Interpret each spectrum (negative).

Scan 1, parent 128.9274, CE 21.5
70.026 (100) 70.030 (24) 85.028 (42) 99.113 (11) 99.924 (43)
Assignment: Likely inorganic or metal-containing ion. This scan alone may not settle the call. The spectrum may be mixed. Observed at 18.8 min.

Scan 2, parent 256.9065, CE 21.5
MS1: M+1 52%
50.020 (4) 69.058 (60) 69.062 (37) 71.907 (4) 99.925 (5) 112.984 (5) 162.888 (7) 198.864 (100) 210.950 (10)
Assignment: Likely inorganic or metal-containing ion. Observed at 18.8 min.

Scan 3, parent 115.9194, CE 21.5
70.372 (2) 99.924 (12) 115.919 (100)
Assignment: Likely inorganic or metal-containing ion. This scan alone may not settle the call. Observed at 18.8 min.

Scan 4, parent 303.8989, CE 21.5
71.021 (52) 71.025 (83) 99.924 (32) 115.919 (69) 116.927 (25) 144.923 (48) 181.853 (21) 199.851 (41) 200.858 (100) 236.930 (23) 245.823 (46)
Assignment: Likely inorganic or metal-containing ion. Observed at 18.8 min.

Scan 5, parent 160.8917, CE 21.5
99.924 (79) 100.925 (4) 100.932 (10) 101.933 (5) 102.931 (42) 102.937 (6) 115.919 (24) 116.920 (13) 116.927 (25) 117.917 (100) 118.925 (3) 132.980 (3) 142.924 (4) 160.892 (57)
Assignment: Likely inorganic or metal-containing ion. The spectrum may be mixed. Observed at 18.8 min.

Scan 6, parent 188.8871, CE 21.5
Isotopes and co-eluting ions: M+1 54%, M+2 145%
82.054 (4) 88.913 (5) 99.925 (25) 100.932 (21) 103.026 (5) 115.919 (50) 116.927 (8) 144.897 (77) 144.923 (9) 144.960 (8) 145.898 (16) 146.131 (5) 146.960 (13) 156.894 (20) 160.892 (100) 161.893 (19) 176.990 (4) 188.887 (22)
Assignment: Likely inorganic or metal-containing ion. Observed at 18.8 min.

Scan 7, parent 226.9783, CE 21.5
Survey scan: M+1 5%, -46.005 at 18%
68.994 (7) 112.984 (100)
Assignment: Likely inorganic or metal-containing ion. This scan alone may not settle the call. Observed at 18.8 min.

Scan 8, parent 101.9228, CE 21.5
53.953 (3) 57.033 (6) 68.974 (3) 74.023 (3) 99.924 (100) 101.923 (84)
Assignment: Likely inorganic or metal-containing ion. This scan alone may not settle the call. The spectrum may be mixed. Observed at 18.8 min.

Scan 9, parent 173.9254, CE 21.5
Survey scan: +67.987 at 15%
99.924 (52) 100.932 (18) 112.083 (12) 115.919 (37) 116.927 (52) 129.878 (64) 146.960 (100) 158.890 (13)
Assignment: Likely inorganic or metal-containing ion. Observed at 18.8 min.

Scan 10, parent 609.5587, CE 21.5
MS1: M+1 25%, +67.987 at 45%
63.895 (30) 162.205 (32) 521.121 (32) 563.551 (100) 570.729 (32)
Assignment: Ion formula probably C37H73N2O4-. Some main peaks are unassigned, so the spectrum may be mixed. Observed at 18.8 min.

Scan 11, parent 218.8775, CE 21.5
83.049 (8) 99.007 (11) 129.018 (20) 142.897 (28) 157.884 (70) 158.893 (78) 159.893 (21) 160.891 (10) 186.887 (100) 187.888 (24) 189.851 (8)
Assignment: Likely inorganic or metal-containing ion. Observed at 18.8 min.

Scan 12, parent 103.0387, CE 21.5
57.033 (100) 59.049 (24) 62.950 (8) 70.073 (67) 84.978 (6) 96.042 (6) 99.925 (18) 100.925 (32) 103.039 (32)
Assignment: Losses from the precursor: CH2O2 to 57.033. Formula: undetermined. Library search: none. The spectrum may be mixed. Observed at 18.8 min.

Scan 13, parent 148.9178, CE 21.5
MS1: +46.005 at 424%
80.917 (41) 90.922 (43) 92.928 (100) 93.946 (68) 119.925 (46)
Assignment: Likely inorganic or metal-containing ion. Observed at 18.8 min.

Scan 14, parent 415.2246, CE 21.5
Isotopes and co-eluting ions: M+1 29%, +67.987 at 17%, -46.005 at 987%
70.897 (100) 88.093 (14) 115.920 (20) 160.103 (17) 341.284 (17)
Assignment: Ion formula probably C23H31N2O5-. This scan alone may not settle the call. Some main peaks are unassigned, so the spectrum may be mixed. Observed at 18.8 min.

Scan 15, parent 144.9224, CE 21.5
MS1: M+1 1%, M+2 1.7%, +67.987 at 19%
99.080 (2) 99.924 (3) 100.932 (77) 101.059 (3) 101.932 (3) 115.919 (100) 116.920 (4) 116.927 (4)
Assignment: Likely inorganic or metal-containing ion. Observed at 18.8 min.

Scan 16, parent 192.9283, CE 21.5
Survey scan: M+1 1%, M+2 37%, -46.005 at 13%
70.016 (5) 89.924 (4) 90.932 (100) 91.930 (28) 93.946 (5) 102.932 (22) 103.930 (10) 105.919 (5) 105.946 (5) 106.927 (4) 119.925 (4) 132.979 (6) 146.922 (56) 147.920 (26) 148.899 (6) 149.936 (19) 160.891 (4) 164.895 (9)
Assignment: Likely inorganic or metal-containing ion. Observed at 18.8 min.

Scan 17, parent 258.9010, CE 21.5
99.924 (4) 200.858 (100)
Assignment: Likely inorganic or metal-containing ion. This scan alone may not settle the call. Observed at 18.8 min.

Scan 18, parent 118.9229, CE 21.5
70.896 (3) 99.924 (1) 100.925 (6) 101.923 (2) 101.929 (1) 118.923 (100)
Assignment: Likely inorganic or metal-containing ion. Observed at 18.9 min.

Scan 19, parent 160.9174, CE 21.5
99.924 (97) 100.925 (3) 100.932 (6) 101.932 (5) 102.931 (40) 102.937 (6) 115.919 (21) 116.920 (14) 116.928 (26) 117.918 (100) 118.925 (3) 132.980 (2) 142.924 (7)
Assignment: Likely inorganic or metal-containing ion. The spectrum may be mixed. Observed at 18.9 min.

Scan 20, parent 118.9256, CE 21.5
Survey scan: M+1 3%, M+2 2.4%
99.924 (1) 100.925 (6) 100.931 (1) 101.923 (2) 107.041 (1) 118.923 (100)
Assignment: Likely inorganic or metal-containing ion. Observed at 18.9 min.

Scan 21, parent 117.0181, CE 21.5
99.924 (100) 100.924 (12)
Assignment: Likely inorganic or metal-containing ion. This scan alone may not settle the call. The spectrum may be mixed. Observed at 18.9 min.

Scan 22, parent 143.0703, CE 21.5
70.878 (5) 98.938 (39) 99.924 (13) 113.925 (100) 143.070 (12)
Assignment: Likely inorganic or metal-containing ion. The spectrum may be mixed. Observed at 18.9 min.

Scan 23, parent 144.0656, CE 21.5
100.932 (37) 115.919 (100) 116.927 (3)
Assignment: Likely inorganic or metal-containing ion. Observed at 18.9 min.

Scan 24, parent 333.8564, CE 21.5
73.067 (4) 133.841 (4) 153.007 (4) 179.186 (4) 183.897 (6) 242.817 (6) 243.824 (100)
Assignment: Likely inorganic or metal-containing ion. Observed at 18.9 min.

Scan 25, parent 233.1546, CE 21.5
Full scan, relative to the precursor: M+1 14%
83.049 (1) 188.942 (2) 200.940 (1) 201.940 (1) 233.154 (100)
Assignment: Likely inorganic or metal-containing ion. This scan alone may not settle the call. Observed at 18.9 min.

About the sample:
Sample origin: Solanum lycopersicum
MS platform: Thermo Q Exactive Plus Orbitrap
Preparation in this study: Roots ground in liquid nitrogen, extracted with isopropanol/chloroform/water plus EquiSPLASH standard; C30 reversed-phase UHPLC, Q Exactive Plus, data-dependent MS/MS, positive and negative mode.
Strain: Moneymaker
Material: roots
Treatment: hypoxia (48 h waterlogging)
Extract: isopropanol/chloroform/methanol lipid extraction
Method: C30 reversed phase, negative mode
Study: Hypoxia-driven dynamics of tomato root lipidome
